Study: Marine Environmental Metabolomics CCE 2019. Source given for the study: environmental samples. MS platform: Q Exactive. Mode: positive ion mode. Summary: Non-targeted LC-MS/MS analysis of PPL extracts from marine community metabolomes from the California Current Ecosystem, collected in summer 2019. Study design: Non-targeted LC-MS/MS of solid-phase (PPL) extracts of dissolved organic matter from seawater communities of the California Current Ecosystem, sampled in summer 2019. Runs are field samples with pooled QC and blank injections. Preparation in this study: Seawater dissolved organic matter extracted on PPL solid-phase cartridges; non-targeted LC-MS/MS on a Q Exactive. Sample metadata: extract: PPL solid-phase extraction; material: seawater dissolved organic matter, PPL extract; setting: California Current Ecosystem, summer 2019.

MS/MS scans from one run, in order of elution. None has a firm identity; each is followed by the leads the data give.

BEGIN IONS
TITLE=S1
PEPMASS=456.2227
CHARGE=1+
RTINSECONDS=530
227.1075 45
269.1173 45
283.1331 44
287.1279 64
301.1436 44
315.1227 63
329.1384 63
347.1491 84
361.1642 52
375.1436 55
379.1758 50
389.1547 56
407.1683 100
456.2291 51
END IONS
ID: No confident match or formula.

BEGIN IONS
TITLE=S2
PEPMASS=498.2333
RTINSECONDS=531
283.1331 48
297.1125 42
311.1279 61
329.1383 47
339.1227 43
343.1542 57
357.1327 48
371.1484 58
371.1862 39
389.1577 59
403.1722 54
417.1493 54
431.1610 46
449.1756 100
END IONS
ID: Tentative composition C24H36NO10+.

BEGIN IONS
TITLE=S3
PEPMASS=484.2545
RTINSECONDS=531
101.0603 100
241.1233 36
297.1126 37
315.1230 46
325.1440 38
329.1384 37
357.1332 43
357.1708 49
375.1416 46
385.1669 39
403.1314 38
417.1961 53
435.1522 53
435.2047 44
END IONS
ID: Tentative composition C24H38NO9+. A better scan would help confirm this.

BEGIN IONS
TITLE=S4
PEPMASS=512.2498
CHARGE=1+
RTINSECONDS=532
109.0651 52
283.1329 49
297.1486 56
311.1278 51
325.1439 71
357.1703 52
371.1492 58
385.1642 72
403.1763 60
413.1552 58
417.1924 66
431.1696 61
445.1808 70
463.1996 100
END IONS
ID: Ion formula C25H38NO10+; adduct and structure open.
Annotated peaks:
- 109.0651 = C7H9O+
- 385.1642 = C22H25O6+ (C3H13NO4 lost)
- 403.1763 = C22H27O7+ (C3H11NO3 lost)
- 417.1924 = C23H29O7+ (C2H9NO3 lost)
- 431.1696 = C23H27O8+ (C2H11NO2 lost)

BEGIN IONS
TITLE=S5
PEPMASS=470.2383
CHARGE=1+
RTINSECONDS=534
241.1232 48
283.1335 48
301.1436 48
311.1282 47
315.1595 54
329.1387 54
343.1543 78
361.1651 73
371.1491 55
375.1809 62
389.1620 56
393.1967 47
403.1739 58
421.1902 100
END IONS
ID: Likely formula C23H32O9 ([M+NH4]+, ion C23H36NO9+).

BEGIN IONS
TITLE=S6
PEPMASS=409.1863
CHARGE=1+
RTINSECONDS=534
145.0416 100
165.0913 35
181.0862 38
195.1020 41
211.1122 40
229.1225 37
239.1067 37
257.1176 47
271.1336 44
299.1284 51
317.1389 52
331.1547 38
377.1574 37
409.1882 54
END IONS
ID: Likely formula C21H28O8 ([M+H]+, ion C21H29O8+).
Annotated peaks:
- 165.0913 = C10H13O2+
- 181.0862 = C10H13O3+
- 195.1020 = C11H15O3+
- 211.1122 = C15H15O+ (C6H14O7 lost)
- 229.1225 = C15H17O2+ (C6H12O6 lost)
- 257.1176 = C16H17O3+ (C5H12O5 lost)
- 271.1336 = C17H19O3+ (C4H10O5 lost)
- 299.1284 = C18H19O4+ (C3H10O4 lost)
- 317.1389 = C18H21O5+ (C3H8O3 lost)
- 331.1547 = C19H23O5+ (C2H6O3 lost)
- 409.1882 = precursor

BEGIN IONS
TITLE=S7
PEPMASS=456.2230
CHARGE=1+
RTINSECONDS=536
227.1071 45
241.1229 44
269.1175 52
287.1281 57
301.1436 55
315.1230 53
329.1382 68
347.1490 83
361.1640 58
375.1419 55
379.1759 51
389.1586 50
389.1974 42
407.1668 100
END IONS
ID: Likely formula C22H30O9 ([M+NH4]+, ion C22H34NO9+).
Annotated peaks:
- 227.1071 = C15H15O2+
- 241.1229 = C16H17O2+
- 329.1382 = C19H21O5+ (C3H13NO4 lost)
- 347.1490 = C19H23O6+ (C3H11NO3 lost)
- 361.1640 = C20H25O6+ (C2H9NO3 lost)
- 379.1759 = C20H27O7+ (C2H7NO2 lost)

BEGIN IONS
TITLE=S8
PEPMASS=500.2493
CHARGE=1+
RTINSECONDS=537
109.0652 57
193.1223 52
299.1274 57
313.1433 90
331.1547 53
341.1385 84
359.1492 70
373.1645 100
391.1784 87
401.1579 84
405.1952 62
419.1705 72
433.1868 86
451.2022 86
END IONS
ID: Ion formula C24H38NO10+; adduct and structure open. A better scan would help confirm this.
Annotated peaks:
- 109.0652 = C7H9O+
- 193.1223 = C12H17O2+
- 373.1645 = C21H25O6+ (C3H13NO4 lost)
- 419.1705 = C22H27O8+ (C2H11NO2 lost)
- 433.1868 = C23H29O8+ (CH9NO2 lost)

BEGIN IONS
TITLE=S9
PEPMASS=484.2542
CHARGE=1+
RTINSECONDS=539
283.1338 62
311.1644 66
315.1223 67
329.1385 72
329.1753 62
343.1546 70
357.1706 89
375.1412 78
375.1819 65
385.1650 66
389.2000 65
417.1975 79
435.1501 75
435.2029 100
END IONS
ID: Tentative composition C24H38NO9+. Another ion of the same compound would help confirm this. Some main peaks are unassigned, so the spectrum may be mixed.

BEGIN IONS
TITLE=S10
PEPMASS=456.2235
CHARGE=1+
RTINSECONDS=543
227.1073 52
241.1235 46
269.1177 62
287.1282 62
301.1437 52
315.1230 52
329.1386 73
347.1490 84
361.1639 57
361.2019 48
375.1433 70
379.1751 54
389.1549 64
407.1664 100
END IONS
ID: Ion formula C22H34NO9+; adduct and structure open.
Annotated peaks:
- 227.1073 = C15H15O2+
- 241.1235 = C16H17O2+
- 329.1386 = C19H21O5+ (C3H13NO4 lost)
- 347.1490 = C19H23O6+ (C3H11NO3 lost)
- 361.1639 = C20H25O6+ (C2H9NO3 lost)
- 361.2019 = C21H29O5+ (CH5NO4 lost)
- 375.1433 = C20H23O7+ (C2H11NO2 lost)
- 379.1751 = C20H27O7+ (C2H7NO2 lost)

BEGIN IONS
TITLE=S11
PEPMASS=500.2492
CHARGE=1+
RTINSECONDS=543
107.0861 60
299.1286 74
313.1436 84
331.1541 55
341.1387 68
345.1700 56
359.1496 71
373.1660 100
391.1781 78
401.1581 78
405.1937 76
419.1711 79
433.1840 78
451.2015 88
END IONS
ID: Likely formula C24H34O10 ([M+NH4]+, ion C24H38NO10+).
Annotated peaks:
- 107.0861 = C8H11+
- 373.1660 = C21H25O6+ (C3H13NO4 lost)
- 419.1711 = C22H27O8+ (C2H11NO2 lost)

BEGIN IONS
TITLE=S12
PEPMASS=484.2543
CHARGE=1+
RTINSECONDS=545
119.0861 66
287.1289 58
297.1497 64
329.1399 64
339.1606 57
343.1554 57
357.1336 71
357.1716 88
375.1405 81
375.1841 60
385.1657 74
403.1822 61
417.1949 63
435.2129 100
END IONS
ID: Tentative composition C24H38NO9+. A better scan would help confirm this.

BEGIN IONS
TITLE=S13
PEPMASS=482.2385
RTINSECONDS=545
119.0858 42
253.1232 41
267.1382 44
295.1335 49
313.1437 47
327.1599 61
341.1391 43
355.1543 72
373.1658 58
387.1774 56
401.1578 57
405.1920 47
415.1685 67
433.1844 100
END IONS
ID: Likely formula C24H32O9 ([M+NH4]+, ion C24H36NO9+). A better scan would help confirm this.
Annotated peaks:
- 119.0858 = C9H11+
- 253.1232 = C17H17O2+
- 355.1543 = C21H23O5+ (C3H13NO4 lost)
- 373.1658 = C21H25O6+ (C3H11NO3 lost)
- 405.1920 = C22H29O7+ (C2H7NO2 lost)

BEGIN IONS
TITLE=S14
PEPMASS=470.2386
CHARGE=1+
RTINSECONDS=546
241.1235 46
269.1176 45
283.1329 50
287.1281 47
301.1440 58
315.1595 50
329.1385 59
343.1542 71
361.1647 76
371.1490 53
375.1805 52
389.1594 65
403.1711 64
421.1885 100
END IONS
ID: Likely formula C23H32O9 ([M+NH4]+, ion C23H36NO9+).
Annotated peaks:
- 241.1235 = C16H17O2+
- 343.1542 = C20H23O5+ (C3H13NO4 lost)
- 361.1647 = C20H25O6+ (C3H11NO3 lost)
- 371.1490 = C21H23O6+ (C2H13NO3 lost)
- 375.1805 = C21H27O6+ (C2H9NO3 lost)
- 389.1594 = C21H25O7+ (C2H11NO2 lost)

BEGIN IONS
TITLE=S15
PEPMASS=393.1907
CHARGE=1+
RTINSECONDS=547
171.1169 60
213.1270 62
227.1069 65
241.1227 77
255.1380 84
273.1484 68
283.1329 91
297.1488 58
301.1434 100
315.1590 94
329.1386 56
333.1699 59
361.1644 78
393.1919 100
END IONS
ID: Likely formula C21H28O7 ([M+H]+, ion C21H29O7+).
Annotated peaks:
- 171.1169 = C13H15+
- 213.1270 = C15H17O+ (C6H12O6 lost)
- 227.1069 = C15H15O2+ (C6H14O5 lost)
- 241.1227 = C16H17O2+ (C5H12O5 lost)
- 255.1380 = C17H19O2+ (C4H10O5 lost)
- 273.1484 = C17H21O3+ (C4H8O4 lost)
- 283.1329 = C18H19O3+ (C3H10O4 lost)
- 297.1488 = C19H21O3+ (C2H8O4 lost)
- 301.1434 = C18H21O4+ (C3H8O3 lost)
- 315.1590 = C19H23O4+ (C2H6O3 lost)
- 329.1386 = C19H21O5+ (C2H8O2 lost)
- 333.1699 = C19H25O5+ (C2H4O2 lost)
- 361.1644 = C20H25O6+ (CH4O lost)
- 393.1919 = precursor
